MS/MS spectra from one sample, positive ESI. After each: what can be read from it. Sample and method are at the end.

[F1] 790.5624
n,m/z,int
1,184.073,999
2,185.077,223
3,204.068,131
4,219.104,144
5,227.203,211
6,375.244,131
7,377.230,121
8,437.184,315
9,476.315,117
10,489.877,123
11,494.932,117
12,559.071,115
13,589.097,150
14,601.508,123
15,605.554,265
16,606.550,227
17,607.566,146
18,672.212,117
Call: A weak lead: PC 34:2;O2, C42H81NO10P, [M]+. Retention 6.6 min.
Annotated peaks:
219.104: C16H13N+•
377.230: C22H33O5+
476.315: C24H47NO6P+
605.554: C39H73O4+
607.566: C39H75O4+

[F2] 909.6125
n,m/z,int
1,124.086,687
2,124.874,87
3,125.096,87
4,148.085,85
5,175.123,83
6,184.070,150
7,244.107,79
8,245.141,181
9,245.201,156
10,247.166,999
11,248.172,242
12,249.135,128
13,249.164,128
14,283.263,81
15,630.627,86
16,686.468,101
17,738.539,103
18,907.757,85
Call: Low-mass fragments fit 125.096 C8H13O+, 124.086 C6H10N3+. Retention 10.9 min.

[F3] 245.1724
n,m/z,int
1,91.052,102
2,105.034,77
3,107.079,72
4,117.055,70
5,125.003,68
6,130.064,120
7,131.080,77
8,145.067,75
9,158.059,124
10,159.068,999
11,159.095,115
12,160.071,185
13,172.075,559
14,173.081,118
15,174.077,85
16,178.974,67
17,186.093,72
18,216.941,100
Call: Unknown. Retention 5.4 min.

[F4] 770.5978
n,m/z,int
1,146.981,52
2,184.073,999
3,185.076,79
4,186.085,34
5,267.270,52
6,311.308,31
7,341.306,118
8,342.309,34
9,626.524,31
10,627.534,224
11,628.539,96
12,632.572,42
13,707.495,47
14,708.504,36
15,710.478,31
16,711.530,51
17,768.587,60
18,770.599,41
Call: Tentative composition C42H86NNaO7P+. Another ion of the same compound would help confirm this. Retention 9.1 min.
Annotated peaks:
146.981: C2H5NaO4P+
341.306: C21H41O3+
632.572: C37H79NO4P+
711.530: C39H77NaO7P+ loss of C3H9N
770.599: precursor

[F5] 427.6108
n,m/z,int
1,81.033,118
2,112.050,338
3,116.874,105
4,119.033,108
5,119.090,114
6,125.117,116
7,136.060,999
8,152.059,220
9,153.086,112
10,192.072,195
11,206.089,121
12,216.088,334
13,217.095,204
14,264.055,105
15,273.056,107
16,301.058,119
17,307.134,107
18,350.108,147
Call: Low-mass fragments fit 112.050 C4H6N3O+. Retention 2.6 min.

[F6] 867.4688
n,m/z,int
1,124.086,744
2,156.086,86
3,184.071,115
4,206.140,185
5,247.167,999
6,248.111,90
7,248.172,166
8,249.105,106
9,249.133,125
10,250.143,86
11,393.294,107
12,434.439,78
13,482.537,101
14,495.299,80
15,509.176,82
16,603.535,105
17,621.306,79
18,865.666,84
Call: Low-mass fragments fit 124.086 C6H10N3+. Retention 9.9 min.

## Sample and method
Organism listed for the study: Pseudomonas aeruginosa group
Acquired on: maXis
Setting: pH 6.5
Material: sputum culture in artificial CF medium
Health: cystic fibrosis
Project: WinCF pH Experiments
